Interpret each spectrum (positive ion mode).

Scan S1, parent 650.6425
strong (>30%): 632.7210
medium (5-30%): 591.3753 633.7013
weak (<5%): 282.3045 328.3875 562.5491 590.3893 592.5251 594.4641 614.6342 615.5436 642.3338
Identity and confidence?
Composition C42H84NO3+; not identified further. This scan alone may not settle the call. Some main peaks are unassigned, so the spectrum may be mixed. RT = 1528 s

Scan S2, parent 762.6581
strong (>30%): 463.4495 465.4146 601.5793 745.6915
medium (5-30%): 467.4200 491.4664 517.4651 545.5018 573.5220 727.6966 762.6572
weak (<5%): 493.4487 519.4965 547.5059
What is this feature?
Composition C47H88NO6+; not identified further. This scan alone may not settle the call. Estimated probability 0.97. RT = 1532 s.
Peak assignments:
- m/z 463.4495 C31H59O2+
- m/z 547.5059 C36H67O3+
- m/z 573.5220 C38H69O3+
- m/z 601.5793 C40H75NO2+•
- m/z 762.6572 C47H88NO6+ (precursor)

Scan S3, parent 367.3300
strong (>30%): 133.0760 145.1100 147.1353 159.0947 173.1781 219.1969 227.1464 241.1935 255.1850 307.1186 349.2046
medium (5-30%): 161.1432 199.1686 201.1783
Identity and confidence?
By mass alone: 133.0760 C8H9N2+. No formula scored well. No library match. RT = 1533 s

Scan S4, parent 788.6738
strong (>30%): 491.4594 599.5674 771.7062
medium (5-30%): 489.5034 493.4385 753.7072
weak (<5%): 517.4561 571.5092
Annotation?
Best ion formula, uncertain: C49H90NO6+. This scan alone may not settle the call. Some main peaks are unassigned, so the spectrum may be mixed. RT = 1535 s

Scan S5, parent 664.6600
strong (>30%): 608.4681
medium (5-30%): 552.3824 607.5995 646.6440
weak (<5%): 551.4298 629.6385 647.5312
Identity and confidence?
Best ion formula, uncertain: C43H86NO3+. This scan alone may not settle the call. Some main peaks are unassigned, so the spectrum may be mixed. RT = 1537 s

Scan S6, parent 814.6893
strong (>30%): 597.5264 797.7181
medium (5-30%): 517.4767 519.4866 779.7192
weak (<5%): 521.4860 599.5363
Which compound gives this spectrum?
Best ion formula, uncertain: C51H92NO6+. This scan alone may not settle the call. Some main peaks are unassigned, so the spectrum may be mixed. RT = 1543 s

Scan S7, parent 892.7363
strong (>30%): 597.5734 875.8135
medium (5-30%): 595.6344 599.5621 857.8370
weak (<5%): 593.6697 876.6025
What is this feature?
Best ion formula, uncertain: C57H98NO6+. Some main peaks are unassigned, so the spectrum may be mixed. RT = 1561 s

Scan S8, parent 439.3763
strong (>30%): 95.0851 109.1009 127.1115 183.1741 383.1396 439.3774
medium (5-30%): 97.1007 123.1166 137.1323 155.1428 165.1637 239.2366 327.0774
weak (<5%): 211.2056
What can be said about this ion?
Best ion formula, uncertain: C27H51O4+. Likely class: Glycerolipids. Estimated probability 0.80. RT = 1565 s.
Peak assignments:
- m/z 95.0851 C7H11+
- m/z 97.1007 C7H13+
- m/z 109.1009 C8H13+
- m/z 123.1166 C9H15+
- m/z 127.1115 C8H15O+
- m/z 137.1323 C10H17+
- m/z 155.1428 C10H19O+
- m/z 165.1637 C12H21+
- m/z 183.1741 C12H23O+
- m/z 211.2056 C14H27O+
- m/z 239.2366 C16H31O+
- m/z 439.3774 C27H51O4+ (precursor)

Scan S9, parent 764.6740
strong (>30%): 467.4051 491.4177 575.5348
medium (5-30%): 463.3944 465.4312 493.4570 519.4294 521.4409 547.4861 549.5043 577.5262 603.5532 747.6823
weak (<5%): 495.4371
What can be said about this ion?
Composition C47H90NO6+; not identified further. RT = 1574 s

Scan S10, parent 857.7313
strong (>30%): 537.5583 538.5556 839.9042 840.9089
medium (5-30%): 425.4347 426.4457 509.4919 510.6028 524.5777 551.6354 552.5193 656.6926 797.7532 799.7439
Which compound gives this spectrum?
Best ion formula, uncertain: C53H97N2O6+. This ion alone may not settle the call. Estimated probability 0.63. RT = 1577 s.
Peak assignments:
- m/z 425.4347 C28H57O2+
- m/z 509.4919 C33H65O3+
- m/z 524.5777 C35H74NO+
- m/z 537.5583 C36H73O2+
- m/z 538.5556 C35H72NO2+

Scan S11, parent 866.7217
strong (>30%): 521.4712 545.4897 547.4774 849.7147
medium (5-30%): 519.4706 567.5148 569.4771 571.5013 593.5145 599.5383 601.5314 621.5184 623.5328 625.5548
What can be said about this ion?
Best ion formula, uncertain: C55H96NO6+. Estimated probability 0.84. RT = 1578 s.
Peak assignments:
- m/z 521.4712 C37H61O+
- m/z 545.4897 C36H65O3+
- m/z 567.5148 C39H67O2+
- m/z 569.4771 C34H65O6+
- m/z 593.5145 C37H69O5+
- m/z 599.5383 C40H71O3+
- m/z 601.5314 C43H69O+
- m/z 625.5548 C42H73O3+

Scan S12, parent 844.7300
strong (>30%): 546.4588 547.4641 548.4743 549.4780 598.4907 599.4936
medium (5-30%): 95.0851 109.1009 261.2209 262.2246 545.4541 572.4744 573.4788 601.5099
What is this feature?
Best ion formula, uncertain: C53H96NO6+. The selected precursor is its M+2 isotope peak. RT = 1583 s

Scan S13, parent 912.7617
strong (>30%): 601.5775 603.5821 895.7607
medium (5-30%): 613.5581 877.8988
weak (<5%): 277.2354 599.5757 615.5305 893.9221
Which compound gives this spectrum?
Best ion formula, uncertain: C57H102NO7+. This scan alone may not settle the call. Estimated probability 0.83. RT = 1588 s.
Peak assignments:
- m/z 599.5757 C41H75O2+
- m/z 895.7607 C57H101NO6+•

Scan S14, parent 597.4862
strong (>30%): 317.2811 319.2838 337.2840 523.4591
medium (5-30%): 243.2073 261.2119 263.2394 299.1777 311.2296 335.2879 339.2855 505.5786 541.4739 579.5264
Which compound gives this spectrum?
Best ion formula, uncertain: C39H65O4+. This scan alone may not settle the call. RT = 1593 s

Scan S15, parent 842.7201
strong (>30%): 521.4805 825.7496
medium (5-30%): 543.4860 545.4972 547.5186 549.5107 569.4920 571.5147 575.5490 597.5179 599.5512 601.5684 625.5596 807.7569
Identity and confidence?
Best ion formula, uncertain: C53H96NO6+. Likely class: Glycerolipids. Estimated probability 0.76. RT = 1595 s.
Peak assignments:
- m/z 569.4920 C38H65O3+

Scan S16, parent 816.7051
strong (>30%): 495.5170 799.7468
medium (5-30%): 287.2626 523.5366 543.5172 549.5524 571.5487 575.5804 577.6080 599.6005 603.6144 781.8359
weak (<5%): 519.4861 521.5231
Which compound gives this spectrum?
Composition C51H94NO6+; not identified further. This scan alone may not settle the call. RT = 1596 s

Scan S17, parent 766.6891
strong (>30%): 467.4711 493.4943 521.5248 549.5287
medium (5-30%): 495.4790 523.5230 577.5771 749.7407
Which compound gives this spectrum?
Best ion formula, uncertain: C47H92NO6+. This scan alone may not settle the call. RT = 1597 s

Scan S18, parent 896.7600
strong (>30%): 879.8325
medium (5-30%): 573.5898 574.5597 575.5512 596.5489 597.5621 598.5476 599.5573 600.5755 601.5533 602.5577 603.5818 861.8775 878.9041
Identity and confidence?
Best ion formula, uncertain: C57H100NO6+. The selected precursor is its M+2 isotope peak. RT = 1598 s

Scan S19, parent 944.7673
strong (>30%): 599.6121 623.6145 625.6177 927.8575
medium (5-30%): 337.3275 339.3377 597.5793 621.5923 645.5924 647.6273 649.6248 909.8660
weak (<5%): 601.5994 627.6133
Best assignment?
Best ion formula, uncertain: C61H102NO6+. This scan alone may not settle the call. RT = 1600 s

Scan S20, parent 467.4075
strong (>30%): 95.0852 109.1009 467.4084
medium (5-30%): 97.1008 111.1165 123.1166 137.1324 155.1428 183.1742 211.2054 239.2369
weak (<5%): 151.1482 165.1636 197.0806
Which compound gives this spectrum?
Best ion formula, uncertain: C29H55O4+. Likely class: Glycerolipids. Estimated probability 0.66. RT = 1601 s.
Peak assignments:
- m/z 95.0852 C7H11+
- m/z 97.1008 C7H13+
- m/z 109.1009 C8H13+
- m/z 111.1165 C8H15+
- m/z 123.1166 C9H15+
- m/z 137.1324 C10H17+
- m/z 155.1428 C10H19O+
- m/z 165.1636 C12H21+
- m/z 183.1742 C12H23O+
- m/z 211.2054 C14H27O+
- m/z 239.2369 C16H31O+
- m/z 467.4084 C29H55O4+ (precursor)

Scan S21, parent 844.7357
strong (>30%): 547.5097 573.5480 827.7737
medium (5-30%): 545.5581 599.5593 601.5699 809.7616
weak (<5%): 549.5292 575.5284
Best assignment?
Best ion formula, uncertain: C53H98NO6+. Estimated probability 0.68. RT = 1605 s.
Peak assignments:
- m/z 547.5097 C36H67O3+
- m/z 573.5480 C38H71NO2+•
- m/z 599.5593 C37H75O5+

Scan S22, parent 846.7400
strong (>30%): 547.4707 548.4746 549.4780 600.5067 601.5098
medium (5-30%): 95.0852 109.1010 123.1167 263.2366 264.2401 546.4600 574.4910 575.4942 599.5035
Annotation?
Best ion formula, uncertain: C53H98NO6+. The selected precursor is its M+2 isotope peak. RT = 1607 s

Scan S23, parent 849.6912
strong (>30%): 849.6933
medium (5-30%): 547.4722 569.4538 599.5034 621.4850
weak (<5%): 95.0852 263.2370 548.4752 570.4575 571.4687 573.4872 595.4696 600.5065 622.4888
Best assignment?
Best ion formula, uncertain: C53H94NaO6+. RT = 1609 s.
Peak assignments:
- m/z 95.0852 C7H11+
- m/z 263.2370 C18H31O+
- m/z 547.4722 C35H63O4+
- m/z 573.4872 C37H65O4+
- m/z 599.5034 C39H67O4+
- m/z 621.4850 C39H66NaO4+
- m/z 849.6933 C53H94NaO6+ (precursor)

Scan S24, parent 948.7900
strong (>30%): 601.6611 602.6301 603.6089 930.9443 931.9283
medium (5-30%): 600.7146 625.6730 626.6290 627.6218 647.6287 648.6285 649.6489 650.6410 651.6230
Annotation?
Best ion formula, uncertain: C61H104NO6+. The selected precursor is its M+2 isotope peak. RT = 1621 s

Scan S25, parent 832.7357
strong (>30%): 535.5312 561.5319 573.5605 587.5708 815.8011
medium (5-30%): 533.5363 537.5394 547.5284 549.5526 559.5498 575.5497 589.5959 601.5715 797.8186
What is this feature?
Best ion formula, uncertain: C52H98NO6+. RT = 1622 s

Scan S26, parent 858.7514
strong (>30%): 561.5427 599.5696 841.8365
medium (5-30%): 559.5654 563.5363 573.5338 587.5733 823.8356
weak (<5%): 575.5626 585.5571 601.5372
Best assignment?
Composition C54H100NO6+; not identified further. This scan alone may not settle the call. Some main peaks are unassigned, so the spectrum may be mixed. RT = 1626 s

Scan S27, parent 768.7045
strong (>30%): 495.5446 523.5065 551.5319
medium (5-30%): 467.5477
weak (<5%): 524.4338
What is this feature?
Best ion formula, uncertain: C47H94NO6+. RT = 1631 s

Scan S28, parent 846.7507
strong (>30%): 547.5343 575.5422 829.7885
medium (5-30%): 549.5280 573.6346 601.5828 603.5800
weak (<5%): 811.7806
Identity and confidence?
Composition C53H100NO6+; not identified further. This scan alone may not settle the call. RT = 1632 s

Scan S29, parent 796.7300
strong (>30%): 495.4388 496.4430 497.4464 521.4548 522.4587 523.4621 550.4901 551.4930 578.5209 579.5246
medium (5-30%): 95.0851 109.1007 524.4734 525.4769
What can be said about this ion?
By mass alone: 109.1007 C8H13+, 95.0851 C7H11+. No formula scored well. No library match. RT = 1635 s

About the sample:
Acquired on: LTQ Velos ETD
Method: LC-MS/MS lipidomics, positive mode
Run type: pooled QC
Project: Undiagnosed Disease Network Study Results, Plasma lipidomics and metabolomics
